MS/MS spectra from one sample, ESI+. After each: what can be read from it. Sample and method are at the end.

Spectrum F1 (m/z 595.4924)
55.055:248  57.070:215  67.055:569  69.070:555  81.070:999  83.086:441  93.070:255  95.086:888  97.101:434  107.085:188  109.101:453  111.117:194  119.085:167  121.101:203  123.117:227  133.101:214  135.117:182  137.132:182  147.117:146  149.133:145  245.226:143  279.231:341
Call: Tentative composition C36H67O6+. Observed at 500 s.
Peaks:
  55.055 C4H7+
  57.070 C4H9+
  67.055 C5H7+
  69.070 C5H9+
  81.070 C6H9+
  83.086 C6H11+
  93.070 C7H9+
  95.086 C7H11+
  97.101 C7H13+
  107.085 C8H11+
  109.101 C8H13+
  111.117 C8H15+
  119.085 C9H11+
  123.117 C9H15+
  135.117 C10H15+
  137.132 C10H17+
  147.117 C11H15+
  149.133 C11H17+
  245.226 C18H29+
  279.231 C18H31O2+

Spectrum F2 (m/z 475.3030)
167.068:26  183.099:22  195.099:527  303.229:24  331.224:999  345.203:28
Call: Tentative composition C26H44NaO6+. Observed at 502 s.
Peaks:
  195.099 C9H16NaO3+
  331.224 C19H32NaO3+

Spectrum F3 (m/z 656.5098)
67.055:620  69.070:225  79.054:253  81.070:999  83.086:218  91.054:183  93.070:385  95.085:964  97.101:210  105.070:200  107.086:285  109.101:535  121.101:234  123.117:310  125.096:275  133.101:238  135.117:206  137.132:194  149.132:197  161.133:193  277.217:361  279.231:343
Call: Ion C37H70NO8+, likely [M+NH4]+ of C37H66O8; structure open. Observed at 505 s.
Peaks:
  67.055 C5H7+
  69.070 C5H9+
  79.054 C6H7+
  81.070 C6H9+
  83.086 C6H11+
  91.054 C7H7+
  93.070 C7H9+
  95.085 C7H11+
  97.101 C7H13+
  105.070 C8H9+
  107.086 C8H11+
  109.101 C8H13+
  123.117 C9H15+
  125.096 C8H13O+
  135.117 C10H15+
  137.132 C10H17+
  149.132 C11H17+
  161.133 C12H17+
  277.217 C18H29O2+
  279.231 C18H31O2+

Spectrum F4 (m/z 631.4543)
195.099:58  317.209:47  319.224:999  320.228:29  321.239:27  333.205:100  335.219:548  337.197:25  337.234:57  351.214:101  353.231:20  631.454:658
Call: Ion C36H64NaO7+, likely [M+Na]+ of C36H64O7; structure open. Observed at 507 s.
Peaks:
  195.099 C9H16NaO3+
  317.209 C18H30NaO3+
  319.224 C18H32NaO3+
  333.205 C20H29O4+
  335.219 C18H32NaO4+
  351.214 C18H32NaO5+
  631.454 C36H64NaO7+ (precursor)

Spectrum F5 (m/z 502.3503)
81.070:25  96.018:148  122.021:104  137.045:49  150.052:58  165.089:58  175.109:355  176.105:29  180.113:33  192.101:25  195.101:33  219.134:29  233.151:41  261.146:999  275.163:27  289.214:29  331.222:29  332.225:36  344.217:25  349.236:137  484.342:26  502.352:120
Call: Formula candidates: C28H49NNaO5+, score 0.11. Observed at 510 s.

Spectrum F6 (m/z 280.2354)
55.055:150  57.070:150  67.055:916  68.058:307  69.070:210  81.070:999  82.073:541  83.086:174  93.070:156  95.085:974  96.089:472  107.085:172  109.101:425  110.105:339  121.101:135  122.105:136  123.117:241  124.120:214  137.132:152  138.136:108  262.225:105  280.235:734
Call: Ion formula C18H31O2+; adduct and structure open. The selected precursor is its M+1 isotope peak. Observed at 515 s.

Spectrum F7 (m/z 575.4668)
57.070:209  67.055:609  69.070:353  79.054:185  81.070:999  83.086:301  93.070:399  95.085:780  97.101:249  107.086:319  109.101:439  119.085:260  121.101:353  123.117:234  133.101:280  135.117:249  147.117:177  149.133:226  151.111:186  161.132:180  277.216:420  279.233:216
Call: Tentative composition C36H63O5+. Observed at 539 s.
Peaks:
  57.070 C4H9+
  67.055 C5H7+
  69.070 C5H9+
  79.054 C6H7+
  81.070 C6H9+
  83.086 C6H11+
  93.070 C7H9+
  95.085 C7H11+
  97.101 C7H13+
  107.086 C8H11+
  109.101 C8H13+
  119.085 C9H11+
  123.117 C9H15+
  135.117 C10H15+
  147.117 C11H15+
  149.133 C11H17+
  151.111 C10H15O+
  161.132 C12H17+
  277.216 C18H29O2+

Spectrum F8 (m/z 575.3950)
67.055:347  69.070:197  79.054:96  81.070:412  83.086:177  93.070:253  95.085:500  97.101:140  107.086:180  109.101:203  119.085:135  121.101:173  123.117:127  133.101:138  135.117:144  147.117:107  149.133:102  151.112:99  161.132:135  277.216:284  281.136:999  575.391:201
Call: Small ions: 161.132 C12H17+, 151.112 C10H15O+, 149.133 C11H17+, 147.117 C11H15+, 135.117 C10H15+, 123.117 C9H15+, 119.085 C9H11+, 109.101 C8H13+, 107.086 C8H11+, 97.101 C7H13+, 95.085 C7H11+, 93.070 C7H9+, 83.086 C6H11+, 81.070 C6H9+, 79.054 C6H7+, 69.070 C5H9+, 67.055 C5H7+. Observed at 540 s.

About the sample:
Source given for the study: environmental samples
Instrument: Q Exactive
Study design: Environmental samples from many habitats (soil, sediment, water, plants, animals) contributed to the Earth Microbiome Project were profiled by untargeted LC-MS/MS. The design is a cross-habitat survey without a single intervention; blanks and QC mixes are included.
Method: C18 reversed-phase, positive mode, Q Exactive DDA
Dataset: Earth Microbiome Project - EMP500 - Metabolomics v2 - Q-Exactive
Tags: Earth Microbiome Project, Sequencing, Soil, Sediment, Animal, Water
